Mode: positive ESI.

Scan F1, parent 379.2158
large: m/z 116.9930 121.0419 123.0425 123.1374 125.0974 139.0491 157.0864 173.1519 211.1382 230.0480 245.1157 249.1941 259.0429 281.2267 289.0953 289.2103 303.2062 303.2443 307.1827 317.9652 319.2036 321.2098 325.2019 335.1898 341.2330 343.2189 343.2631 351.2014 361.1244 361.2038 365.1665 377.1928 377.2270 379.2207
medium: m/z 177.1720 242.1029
Losses from the precursor: H2O to 361.2038. By mass alone: 125.0974 C8H13O+. No formula scored well. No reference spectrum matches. tR 4.0 min.

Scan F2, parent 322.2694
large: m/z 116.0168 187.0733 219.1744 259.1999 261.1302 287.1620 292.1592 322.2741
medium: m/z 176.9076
Best ion formula, uncertain: C18H37NNaO2+. This ion alone may not settle the call. Some main peaks are unassigned, so the spectrum may be mixed. tR 5.7 min.

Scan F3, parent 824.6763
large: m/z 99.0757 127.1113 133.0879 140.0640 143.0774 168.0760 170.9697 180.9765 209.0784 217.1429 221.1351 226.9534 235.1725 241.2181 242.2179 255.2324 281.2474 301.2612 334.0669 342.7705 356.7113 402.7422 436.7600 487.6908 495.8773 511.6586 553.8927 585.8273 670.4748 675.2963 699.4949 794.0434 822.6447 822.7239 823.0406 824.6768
Best ion formula, uncertain: C52H90NO6+. Some main peaks are unassigned, so the spectrum may be mixed. tR 9.6 min.

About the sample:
Organism or sample type: Homo sapiens
Mass spectrometer: maXis
Clinical group: healthy
Treatment: common beauty products applied
Time: week 6.5
Method: C18 positive ESI, maXis Q-TOF
Material: skin swab, Arm
Title: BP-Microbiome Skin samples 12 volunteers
